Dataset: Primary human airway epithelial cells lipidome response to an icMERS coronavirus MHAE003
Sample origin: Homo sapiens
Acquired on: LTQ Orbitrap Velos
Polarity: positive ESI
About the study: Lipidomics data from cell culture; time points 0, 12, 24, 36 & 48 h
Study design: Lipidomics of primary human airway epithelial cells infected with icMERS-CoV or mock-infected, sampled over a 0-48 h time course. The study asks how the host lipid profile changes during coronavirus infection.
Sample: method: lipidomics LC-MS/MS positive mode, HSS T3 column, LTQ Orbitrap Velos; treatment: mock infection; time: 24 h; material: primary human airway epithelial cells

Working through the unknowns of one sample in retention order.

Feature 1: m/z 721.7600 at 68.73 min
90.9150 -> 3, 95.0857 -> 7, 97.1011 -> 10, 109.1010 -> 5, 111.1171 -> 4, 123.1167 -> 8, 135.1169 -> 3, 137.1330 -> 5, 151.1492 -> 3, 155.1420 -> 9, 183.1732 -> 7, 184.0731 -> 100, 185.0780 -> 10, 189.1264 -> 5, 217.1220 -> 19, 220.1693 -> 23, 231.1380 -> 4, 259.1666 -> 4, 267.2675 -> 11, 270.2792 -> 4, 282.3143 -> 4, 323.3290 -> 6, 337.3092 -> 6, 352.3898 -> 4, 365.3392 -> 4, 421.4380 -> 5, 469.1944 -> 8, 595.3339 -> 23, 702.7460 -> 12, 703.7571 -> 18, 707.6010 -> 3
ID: By mass alone: 137.1330 C10H17+, 123.1167 C9H15+, 97.1011 C7H13+, 95.0857 C7H11+. No formula scored well. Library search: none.

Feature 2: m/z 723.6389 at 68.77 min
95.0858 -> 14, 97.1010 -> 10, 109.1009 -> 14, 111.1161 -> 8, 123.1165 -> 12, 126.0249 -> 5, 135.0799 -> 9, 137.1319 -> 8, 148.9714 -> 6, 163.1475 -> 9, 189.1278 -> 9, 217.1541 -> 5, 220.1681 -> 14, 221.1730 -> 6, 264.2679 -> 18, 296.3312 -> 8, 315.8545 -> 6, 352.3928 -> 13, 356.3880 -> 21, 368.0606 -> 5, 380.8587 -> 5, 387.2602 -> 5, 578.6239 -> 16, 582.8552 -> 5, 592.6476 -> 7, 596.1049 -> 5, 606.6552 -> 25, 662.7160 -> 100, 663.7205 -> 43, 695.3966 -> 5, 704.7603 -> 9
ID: By mass alone: 163.1475 C12H19+, 137.1319 C10H17+, 123.1165 C9H15+, 111.1161 C8H15+, 109.1009 C8H13+, 97.1010 C7H13+, 95.0858 C7H11+. No formula scored well. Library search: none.

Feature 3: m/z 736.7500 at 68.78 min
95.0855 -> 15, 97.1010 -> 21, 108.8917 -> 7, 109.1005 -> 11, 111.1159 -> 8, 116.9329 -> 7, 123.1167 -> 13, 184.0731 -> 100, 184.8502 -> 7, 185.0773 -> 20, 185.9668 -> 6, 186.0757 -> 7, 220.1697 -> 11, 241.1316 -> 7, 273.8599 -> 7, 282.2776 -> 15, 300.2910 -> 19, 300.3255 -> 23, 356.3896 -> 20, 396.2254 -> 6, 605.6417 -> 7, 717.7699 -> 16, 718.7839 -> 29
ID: By mass alone: 123.1167 C9H15+, 111.1159 C8H15+, 109.1005 C8H13+, 97.1010 C7H13+, 95.0855 C7H11+. No formula scored well. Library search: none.
